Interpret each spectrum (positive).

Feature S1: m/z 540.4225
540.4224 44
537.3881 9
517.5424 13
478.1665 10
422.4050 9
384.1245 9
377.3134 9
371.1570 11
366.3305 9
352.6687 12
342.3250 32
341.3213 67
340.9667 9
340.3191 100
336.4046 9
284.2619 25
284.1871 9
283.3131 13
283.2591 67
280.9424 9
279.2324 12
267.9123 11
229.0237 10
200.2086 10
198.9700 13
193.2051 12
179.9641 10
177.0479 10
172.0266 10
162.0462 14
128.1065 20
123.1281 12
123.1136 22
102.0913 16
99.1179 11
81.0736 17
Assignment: Best ion formula, uncertain: C31H58NO6+. A better scan would help confirm this. Some main peaks are unassigned, so the spectrum may be mixed. It comes off at 7.8 min.

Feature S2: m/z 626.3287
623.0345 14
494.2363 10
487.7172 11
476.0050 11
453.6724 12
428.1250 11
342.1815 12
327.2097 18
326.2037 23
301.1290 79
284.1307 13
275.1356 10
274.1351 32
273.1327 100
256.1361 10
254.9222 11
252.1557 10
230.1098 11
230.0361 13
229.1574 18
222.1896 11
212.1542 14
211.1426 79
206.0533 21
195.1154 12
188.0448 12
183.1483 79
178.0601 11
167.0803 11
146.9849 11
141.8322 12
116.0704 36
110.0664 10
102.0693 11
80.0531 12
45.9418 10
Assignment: C31H44N7O7+; most likely C31H43N7O7 as [M+H]+. No structure assigned. A better scan would help confirm this. It comes off at 4.9 min.
Fragment ions: m/z 116.0704 C5H10NO2+; m/z 167.0803 C8H11N2O2+; m/z 178.0601 C8H8N3O2+; m/z 183.1483 C10H19N2O+; m/z 188.0448 C9H6N3O2+; m/z 195.1154 C15H15+; m/z 211.1426 C11H19N2O2+; m/z 229.1574 C16H21O+

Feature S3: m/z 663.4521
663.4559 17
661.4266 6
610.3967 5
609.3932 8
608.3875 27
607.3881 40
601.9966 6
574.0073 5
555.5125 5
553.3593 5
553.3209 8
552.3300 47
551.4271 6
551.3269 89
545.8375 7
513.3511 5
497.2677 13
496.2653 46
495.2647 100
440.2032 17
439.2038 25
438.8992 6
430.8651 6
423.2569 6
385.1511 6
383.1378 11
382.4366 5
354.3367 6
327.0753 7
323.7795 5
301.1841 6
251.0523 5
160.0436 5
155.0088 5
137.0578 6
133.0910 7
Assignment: [M+H]+ of C42H63O4P; best candidate, uncertain: Tris(2,4-di-tert-butylphenyl)phosphate, CC(C)(C)c1ccc(OP(=O)(Oc2ccc(C(C)(C)C)cc2C(C)(C)C)Oc2ccc(C(C)(C)C)cc2C(C)(C)C)c(C(C)(C)C)c1. Likely class: Organic phosphoric acids and derivatives. It comes off at 8.8 min.
Fragment ions: m/z 327.0753 C18H16O4P+; m/z 383.1378 C22H24O4P+; m/z 439.2038 C26H32O4P+; m/z 495.2647 C30H40O4P+ (C12H24 lost); m/z 551.3269 C34H48O4P+ (C8H16 lost); m/z 551.4271 C40H55O+ (C2H9O3P lost); m/z 607.3881 C38H56O4P+ (C4H8 lost); m/z 663.4559 C42H64O4P+ (precursor)
Ranked candidates for C42H63O4P [M+H]+: Tris(2,4-di-tert-butylphenyl)phosphate, CC(C)(C)c1ccc(OP(=O)(Oc2ccc(C(C)(C)C)cc2C(C)(C)C)Oc2ccc(C(C)(C)C)cc2C(C)(C)C)c(C(C)(C)C)c1 0.57; not listed 0.43

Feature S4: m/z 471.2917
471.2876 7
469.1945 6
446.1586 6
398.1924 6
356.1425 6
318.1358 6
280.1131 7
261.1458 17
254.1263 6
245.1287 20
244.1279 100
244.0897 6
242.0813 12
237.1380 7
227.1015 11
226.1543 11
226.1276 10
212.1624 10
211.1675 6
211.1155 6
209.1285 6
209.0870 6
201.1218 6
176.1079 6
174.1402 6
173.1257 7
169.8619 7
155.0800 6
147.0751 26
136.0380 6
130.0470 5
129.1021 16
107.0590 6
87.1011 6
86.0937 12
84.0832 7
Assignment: C21H39N6O6+; most likely C21H38N6O6 as [M+H]+. No structure assigned. A better scan would help confirm this. It comes off at 0.6 min.
Fragment ions: m/z 107.0590 C6H7N2+; m/z 129.1021 C6H13N2O+; m/z 136.0380 C7H6NO2+; m/z 147.0751 C5H11N2O3+; m/z 155.0800 C7H11N2O2+; m/z 201.1218 C9H17N2O3+; m/z 209.0870 C5H13N4O5+; m/z 209.1285 C11H17N2O2+; m/z 226.1543 C11H20N3O2+; m/z 237.1380 C16H17N2+; m/z 242.0813 C14H12NO3+; m/z 244.1279 C10H18N3O4+; m/z 471.2876 C21H39N6O6+ (precursor)
Ranked candidates for C21H38N6O6 [M+H]+: CC(C)C(NC(=O)C(N)CCCCN)C(=O)N1CCCC1C(=O)NC(CCC(N)=O)C(=O)O (in silico) 0.13; not listed 0.87

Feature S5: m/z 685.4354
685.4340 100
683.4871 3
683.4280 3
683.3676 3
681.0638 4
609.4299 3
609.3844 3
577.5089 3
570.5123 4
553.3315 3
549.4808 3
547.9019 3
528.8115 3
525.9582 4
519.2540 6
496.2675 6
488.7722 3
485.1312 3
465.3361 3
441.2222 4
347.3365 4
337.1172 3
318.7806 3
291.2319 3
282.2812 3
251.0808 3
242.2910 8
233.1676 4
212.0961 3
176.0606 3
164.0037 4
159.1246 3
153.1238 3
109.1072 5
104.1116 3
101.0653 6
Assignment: Ion formula C42H63NaO4P+; adduct and structure open. This ion alone may not settle the call. It comes off at 8.5 min.

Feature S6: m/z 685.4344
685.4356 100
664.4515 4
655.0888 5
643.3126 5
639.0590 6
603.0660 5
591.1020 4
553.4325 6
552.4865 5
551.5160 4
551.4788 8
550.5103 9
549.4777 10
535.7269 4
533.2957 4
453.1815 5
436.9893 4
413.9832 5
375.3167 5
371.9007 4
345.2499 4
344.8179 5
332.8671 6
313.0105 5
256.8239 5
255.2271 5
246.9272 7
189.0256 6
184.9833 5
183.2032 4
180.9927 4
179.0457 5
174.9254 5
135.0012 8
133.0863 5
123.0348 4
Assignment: Best ion formula, uncertain: C42H63NaO4P+. This ion alone may not settle the call. It comes off at 8.1 min.

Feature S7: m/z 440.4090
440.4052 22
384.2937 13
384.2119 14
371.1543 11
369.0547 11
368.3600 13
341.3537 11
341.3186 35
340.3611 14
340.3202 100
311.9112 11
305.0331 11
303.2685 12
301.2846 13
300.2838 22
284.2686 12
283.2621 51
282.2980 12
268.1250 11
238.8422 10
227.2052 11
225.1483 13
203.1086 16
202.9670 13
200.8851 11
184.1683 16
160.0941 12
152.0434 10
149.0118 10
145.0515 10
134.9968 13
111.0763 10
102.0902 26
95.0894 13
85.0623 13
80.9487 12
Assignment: Best ion formula, uncertain: C27H54NO3+. It comes off at 7.7 min.

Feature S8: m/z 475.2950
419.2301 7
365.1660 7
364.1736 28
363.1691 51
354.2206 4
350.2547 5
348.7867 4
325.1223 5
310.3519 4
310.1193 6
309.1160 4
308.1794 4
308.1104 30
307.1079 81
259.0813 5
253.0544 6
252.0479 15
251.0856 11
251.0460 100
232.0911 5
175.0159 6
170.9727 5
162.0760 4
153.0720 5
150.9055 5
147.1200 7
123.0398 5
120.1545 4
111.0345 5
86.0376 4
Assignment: [M+H]+ of C28H43O4P; best candidate, uncertain: bis(2,4-ditert-butylphenyl) hydrogen phosphate, CC(C)(C)c1ccc(OP(=O)(O)Oc2ccc(C(C)(C)C)cc2C(C)(C)C)c(C(C)(C)C)c1. Likely class: Organic phosphoric acids and derivatives. It comes off at 8.4 min.
Fragment ions: m/z 251.0460 C12H12O4P+; m/z 307.1079 C16H20O4P+ (C12H24 lost); m/z 363.1691 C20H28O4P+ (C8H16 lost); m/z 419.2301 C24H36O4P+ (C4H8 lost)
Ranked candidates for C28H43O4P [M+H]+: bis(2,4-ditert-butylphenyl) hydrogen phosphate, CC(C)(C)c1ccc(OP(=O)(O)Oc2ccc(C(C)(C)C)cc2C(C)(C)C)c(C(C)(C)C)c1 0.67; not listed 0.33

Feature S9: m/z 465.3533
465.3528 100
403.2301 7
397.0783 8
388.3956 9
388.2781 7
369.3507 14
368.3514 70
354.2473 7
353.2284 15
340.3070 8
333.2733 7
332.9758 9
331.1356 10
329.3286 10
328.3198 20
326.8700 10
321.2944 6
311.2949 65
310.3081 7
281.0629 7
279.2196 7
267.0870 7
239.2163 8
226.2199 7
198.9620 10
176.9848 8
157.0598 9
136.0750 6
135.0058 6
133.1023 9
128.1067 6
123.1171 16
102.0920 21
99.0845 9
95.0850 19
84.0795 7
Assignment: Low-mass fragments fit 123.1171 C9H15+, 102.0920 C5H12NO+, 95.0850 C7H11+, 84.0795 C5H10N+. Formula: undetermined. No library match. It comes off at 8.5 min.

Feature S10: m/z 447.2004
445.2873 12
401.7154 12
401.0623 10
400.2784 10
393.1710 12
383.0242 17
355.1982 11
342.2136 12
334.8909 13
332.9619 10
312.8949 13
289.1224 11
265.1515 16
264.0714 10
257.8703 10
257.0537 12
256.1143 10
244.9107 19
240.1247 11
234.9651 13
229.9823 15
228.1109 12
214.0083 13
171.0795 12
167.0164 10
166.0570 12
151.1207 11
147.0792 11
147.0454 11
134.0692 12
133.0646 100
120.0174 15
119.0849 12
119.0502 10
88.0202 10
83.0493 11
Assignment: Best ion formula, uncertain: C22H32NaO8+. A better scan would help confirm this. It comes off at 5.4 min.

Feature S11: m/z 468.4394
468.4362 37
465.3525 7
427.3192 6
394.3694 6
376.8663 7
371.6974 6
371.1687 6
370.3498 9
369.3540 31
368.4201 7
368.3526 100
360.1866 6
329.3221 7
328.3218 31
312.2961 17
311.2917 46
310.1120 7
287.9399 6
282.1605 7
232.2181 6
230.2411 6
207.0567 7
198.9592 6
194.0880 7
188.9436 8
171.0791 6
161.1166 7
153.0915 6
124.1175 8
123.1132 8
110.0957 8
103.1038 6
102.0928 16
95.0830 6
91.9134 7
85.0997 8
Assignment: Best ion formula, uncertain: C29H58NO3+. A better scan would help confirm this. It comes off at 8.4 min.
Fragment ions: m/z 85.0997 C6H13+; m/z 110.0957 C7H12N+; m/z 153.0915 C9H13O2+; m/z 161.1166 C8H17O3+; m/z 311.2917 C20H39O2+ (C9H19NO lost); m/z 328.3218 C20H42NO2+ (C9H16O lost); m/z 368.3526 C23H46NO2+ (C6H12O lost); m/z 394.3694 C25H48NO2+ (C4H10O lost); m/z 468.4362 C29H58NO3+ (precursor)

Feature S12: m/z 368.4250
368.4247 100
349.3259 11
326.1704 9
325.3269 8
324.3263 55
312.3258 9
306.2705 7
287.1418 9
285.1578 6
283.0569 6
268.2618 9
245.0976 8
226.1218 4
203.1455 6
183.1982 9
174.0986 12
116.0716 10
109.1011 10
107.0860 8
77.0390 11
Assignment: Best ion formula, uncertain: C25H54N+. A better scan would help confirm this. It comes off at 8.6 min.

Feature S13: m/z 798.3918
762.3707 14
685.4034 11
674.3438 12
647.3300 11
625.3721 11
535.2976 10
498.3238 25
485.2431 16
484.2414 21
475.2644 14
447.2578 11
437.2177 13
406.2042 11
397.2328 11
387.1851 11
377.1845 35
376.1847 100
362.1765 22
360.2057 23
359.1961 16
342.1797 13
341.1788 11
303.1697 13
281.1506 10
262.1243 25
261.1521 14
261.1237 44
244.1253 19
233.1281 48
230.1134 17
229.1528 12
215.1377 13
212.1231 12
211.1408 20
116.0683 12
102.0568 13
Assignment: C40H56N5O12+; most likely C40H55N5O12 as [M+H]+. No structure assigned. A better scan would help confirm this. It comes off at 4.4 min.
Fragment ions: m/z 211.1408 C6H19N4O4+; m/z 212.1231 C6H18N3O5+; m/z 215.1377 C10H19N2O3+; m/z 229.1528 C11H21N2O3+; m/z 230.1134 C9H16N3O4+; m/z 233.1281 C13H17N2O2+; m/z 244.1253 C5H18N5O6+; m/z 261.1237 C14H17N2O3+; m/z 303.1697 C17H23N2O3+; m/z 342.1797 C19H24N3O3+; m/z 359.1961 C20H27N2O4+; m/z 376.1847 C19H26N3O5+; m/z 674.3438 C38H48N3O8+ (C2H8N2O4 lost); m/z 762.3707 C40H52N5O10+ (2 H2O lost)

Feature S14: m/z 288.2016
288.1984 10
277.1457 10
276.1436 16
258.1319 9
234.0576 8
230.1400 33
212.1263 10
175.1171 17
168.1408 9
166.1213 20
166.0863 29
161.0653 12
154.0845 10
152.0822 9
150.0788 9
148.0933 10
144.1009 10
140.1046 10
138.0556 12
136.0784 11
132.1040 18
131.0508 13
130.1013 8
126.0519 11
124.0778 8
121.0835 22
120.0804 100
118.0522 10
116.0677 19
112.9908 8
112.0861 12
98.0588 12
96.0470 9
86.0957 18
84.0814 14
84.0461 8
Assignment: Low-mass fragments fit 86.0957 C5H12N+, 84.0814 C5H10N+. Possible markers: 86.0957 (leucine or isoleucine immonium). Formula: undetermined. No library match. It comes off at 0.5 min.

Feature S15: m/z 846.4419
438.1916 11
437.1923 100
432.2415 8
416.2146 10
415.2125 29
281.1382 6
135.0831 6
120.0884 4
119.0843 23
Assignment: Best ion formula, uncertain: C48H64NO12+. This ion alone may not settle the call. It comes off at 6.2 min.
Fragment ions: m/z 119.0843 C9H11+; m/z 281.1382 C15H21O5+; m/z 432.2415 C17H38NO11+; m/z 438.1916 C25H28NO6+

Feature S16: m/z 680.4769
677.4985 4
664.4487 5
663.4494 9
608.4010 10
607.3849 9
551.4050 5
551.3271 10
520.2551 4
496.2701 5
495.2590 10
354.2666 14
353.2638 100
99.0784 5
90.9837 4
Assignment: Best ion formula, uncertain: C42H67NO4P+. It comes off at 8.4 min.

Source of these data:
Study organism: Homo sapiens
Acquired on: maXis
Study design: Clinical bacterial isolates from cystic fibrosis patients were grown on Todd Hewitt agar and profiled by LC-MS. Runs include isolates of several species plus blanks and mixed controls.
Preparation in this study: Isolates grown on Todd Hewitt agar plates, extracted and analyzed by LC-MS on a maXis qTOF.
Sample: material: clinical isolate from cystic fibrosis patient; medium: Todd Hewitt agar
Study: CF Strains Todd Hewitt Agar
